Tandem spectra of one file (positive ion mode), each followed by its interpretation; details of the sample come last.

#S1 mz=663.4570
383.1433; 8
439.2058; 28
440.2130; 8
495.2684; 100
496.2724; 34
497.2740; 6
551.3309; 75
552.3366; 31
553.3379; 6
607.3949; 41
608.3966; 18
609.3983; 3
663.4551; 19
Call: Best ion formula, uncertain: C42H64O4P+. A better scan would help confirm this. Eluted at 11.1 min.

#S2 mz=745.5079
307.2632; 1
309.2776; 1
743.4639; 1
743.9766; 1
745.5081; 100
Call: Ion formula C38H74NaO12+; adduct and structure open. Another ion of the same compound would help confirm this. Eluted at 8.4 min.

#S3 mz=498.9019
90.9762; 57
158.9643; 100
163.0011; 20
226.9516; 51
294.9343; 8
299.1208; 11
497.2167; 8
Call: Likely salt cluster ion: C7H3O10F6Na6+. (p = 0.96). Eluted at 11.8 min.

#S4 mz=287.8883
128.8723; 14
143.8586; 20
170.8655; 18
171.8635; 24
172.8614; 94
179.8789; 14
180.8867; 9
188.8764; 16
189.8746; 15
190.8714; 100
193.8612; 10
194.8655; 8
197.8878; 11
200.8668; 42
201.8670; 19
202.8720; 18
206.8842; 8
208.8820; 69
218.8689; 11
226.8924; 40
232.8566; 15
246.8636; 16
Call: Reads as inorganic or metal-containing ion. (p = 0.80). Eluted at 12.3 min.

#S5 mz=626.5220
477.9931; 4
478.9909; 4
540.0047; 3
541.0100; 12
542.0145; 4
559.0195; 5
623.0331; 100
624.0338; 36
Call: Best ion formula, uncertain: C33H72NO9+. Much of the strong signal is not assigned to this ion. Eluted at 9.2 min.

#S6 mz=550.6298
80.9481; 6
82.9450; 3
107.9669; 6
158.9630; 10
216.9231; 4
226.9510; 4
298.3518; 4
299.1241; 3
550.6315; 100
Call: Reads as inorganic or metal-containing ion. (p = 0.65). Eluted at 11.4 min.

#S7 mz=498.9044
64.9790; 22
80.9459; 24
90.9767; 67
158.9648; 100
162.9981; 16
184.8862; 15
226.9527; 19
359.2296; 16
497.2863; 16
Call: Reads as inorganic or metal-containing ion. (p = 0.80). Eluted at 11.2 min.

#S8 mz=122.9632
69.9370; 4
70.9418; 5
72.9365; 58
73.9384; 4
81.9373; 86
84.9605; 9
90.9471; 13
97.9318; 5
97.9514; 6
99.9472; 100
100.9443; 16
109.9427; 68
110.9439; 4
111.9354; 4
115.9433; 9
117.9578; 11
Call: Reads as inorganic or metal-containing ion. (p = 0.80). Eluted at 12.4 min.

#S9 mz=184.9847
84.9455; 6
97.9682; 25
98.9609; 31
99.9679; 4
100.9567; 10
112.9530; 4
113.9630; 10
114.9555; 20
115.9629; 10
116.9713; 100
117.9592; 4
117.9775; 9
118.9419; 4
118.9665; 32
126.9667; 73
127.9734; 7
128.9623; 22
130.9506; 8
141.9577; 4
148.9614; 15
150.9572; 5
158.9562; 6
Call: Reads as inorganic or metal-containing ion. (p = 0.80). Eluted at 12.3 min.

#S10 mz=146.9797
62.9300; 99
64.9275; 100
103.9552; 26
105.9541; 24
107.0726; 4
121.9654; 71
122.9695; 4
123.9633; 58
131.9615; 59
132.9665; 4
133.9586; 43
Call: Reads as inorganic or metal-containing ion. (p = 0.80). Eluted at 12.1 min.

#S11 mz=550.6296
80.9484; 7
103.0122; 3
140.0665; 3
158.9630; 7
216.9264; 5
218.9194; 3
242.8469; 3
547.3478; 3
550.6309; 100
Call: Reads as inorganic or metal-containing ion. (p = 0.65). Eluted at 11.0 min.

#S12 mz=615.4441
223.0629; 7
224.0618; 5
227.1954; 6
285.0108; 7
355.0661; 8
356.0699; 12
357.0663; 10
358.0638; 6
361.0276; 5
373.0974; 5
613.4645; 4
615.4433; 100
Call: Reads as siloxane background ion. A better scan would help confirm this. (p = 0.93). Eluted at 9.0 min.

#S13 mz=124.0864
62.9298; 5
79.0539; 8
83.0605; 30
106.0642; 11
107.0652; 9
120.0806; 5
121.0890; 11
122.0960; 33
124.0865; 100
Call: Ion formula C6H10N3+; adduct and structure open. Eluted at 12.1 min.

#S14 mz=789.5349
309.2778; 1 [C20H37O2+]
310.2809; 1
789.5342; 100 [C40H78NaO13+ (precursor)]
Call: Ion C40H78NaO13+, likely [M+Na]+ of C40H78O13; structure open. Another ion of the same compound would help confirm this. (p = 0.87). Eluted at 8.4 min.

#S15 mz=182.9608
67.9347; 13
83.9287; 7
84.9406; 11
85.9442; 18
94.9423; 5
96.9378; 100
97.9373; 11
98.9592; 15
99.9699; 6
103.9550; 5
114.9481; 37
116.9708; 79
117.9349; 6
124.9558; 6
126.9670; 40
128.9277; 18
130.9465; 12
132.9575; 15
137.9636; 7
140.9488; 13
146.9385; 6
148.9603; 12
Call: Reads as inorganic or metal-containing ion. A better scan would help confirm this. (p = 0.78). Eluted at 12.2 min.

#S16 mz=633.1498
73.0450; 5
133.0869; 2
207.0323; 3
223.0629; 5 [C11H12ClN2O+]
225.0501; 5
266.9982; 3
283.0459; 3
286.0124; 3 [C11H10Cl2N3O2+]
287.0110; 2
299.0610; 4
300.0629; 5
355.0707; 5 [C15H17Cl2N4O2+]
357.0694; 11
358.0643; 5
360.0319; 3
431.0944; 4
631.4248; 3
631.4688; 3
633.1494; 100 [C33H31Cl2N4O3S+ (precursor)]
Call: Best ion formula, uncertain: C33H31Cl2N4O3S+. A better scan would help confirm this. (p = 0.70). Eluted at 9.0 min.
Chance of each structure for C33H30Cl2N4O3S [M+H]+: Cc1cc(C)c(C2C(C#N)=C(N)N(c3ccc(Cl)c([N+](=O)[O-])c3)C3=C2C(=O)CC(C)(C)C3)cc1CSc1ccc(Cl)cc1 (8%) | Cc1cc(CSc2ccc(Cl)cc2)c(C)c(C2C(C#N)=C(N)N(c3cc([N+](=O)[O-])ccc3Cl)C3=C2C(=O)CC(C)(C)C3)c1 (4%) | Cc1cc(C)c(C2C(C#N)=C(N)N(c3cc([N+](=O)[O-])ccc3Cl)C3=C2C(=O)CC(C)(C)C3)cc1CSc1ccc(Cl)cc1 (4%) | Cc1cc(C)c(C2C(C#N)=C(N)N(c3ccc(Cl)cc3[N+](=O)[O-])C3=C2C(=O)CC(C)(C)C3)cc1CSc1ccc(Cl)cc1 (3%) | Cc1cc(CSc2ccc(Cl)cc2)c(C)c(C2C(C#N)=C(N)N(c3ccc(Cl)c([N+](=O)[O-])c3)C3=C2C(=O)CC(C)(C)C3)c1 (3%) | none of these (78%)

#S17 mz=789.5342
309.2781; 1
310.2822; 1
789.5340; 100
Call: Ion formula C40H78NaO13+; adduct and structure open. Another ion of the same compound would help confirm this. Eluted at 8.4 min.

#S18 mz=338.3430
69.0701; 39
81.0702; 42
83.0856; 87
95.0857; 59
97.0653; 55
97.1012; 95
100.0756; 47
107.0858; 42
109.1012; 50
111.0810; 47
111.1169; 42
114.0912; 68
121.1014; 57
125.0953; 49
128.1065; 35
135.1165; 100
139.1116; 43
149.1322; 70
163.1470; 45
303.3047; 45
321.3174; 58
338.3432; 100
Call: Ranked ion formulas (unconfirmed): C22H44NO+ 0.52. Top candidate: [M+H]+ of C22H43NO. If C22H44NO+: main product ions: 163.1470 C12H19+, 149.1322 C11H17+, 139.1116 C9H15O+, 135.1165 C10H15+, 128.1065 C7H14NO+, 125.0953 C8H13O+, 121.1014 C9H13+, 114.0912 C6H12NO+, 111.1169 C8H15+, 109.1012 C8H13+, 107.0858 C8H11+, 100.0756 C5H10NO+, 97.1012 C7H13+, 97.0653 C6H9O+, 95.0857 C7H11+, 83.0856 C6H11+, 81.0702 C6H9+, 69.0701 C5H9+. Losses from the precursor: H2O + NH3 to 303.3047. Eluted at 9.2 min.

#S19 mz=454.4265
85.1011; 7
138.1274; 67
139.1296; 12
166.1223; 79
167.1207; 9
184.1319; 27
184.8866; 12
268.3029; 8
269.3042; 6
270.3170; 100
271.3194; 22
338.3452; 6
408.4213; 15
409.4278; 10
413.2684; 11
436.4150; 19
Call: Losses from the precursor: H2O to 436.4150. By mass alone: 166.1223 C10H16NO+, 138.1274 C9H16N+, 85.1011 C6H13+. Eluted at 9.2 min.

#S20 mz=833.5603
309.2778; 1 [C20H37O2+]
310.2819; 1
833.5603; 100 [C42H82NaO14+ (precursor)]
Call: Tentatively CCCCCCCCC=CCCCCCCCC(=O)OCCOCCOCCOCCOCCOCCOCCOCCOCCOCCOCCOCCO or a related isomer (C42H82O14, [M+Na]+). Another ion of the same compound would help confirm this. (p = 0.57). Eluted at 8.4 min.

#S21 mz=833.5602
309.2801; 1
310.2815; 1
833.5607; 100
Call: Best ion formula, uncertain: C42H82NaO14+. Another ion of the same compound would help confirm this. Eluted at 8.4 min.

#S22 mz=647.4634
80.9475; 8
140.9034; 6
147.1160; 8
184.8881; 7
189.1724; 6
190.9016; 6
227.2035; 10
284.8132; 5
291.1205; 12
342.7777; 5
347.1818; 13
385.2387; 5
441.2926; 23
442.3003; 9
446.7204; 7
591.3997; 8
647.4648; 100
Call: Losses from the precursor: C4H8 to 591.3997. By mass alone: 147.1160 C11H15+. Eluted at 10.0 min.

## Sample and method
Source given for the study: Marine Sediment
Mass spectrometer: impact
Sample metadata: extract: 50% methanol; method: C18 RP-UHPLC, positive mode, Bruker maXis Impact; material: marine reef sediment
Dataset: SEED Sediment Samples Dec 2018
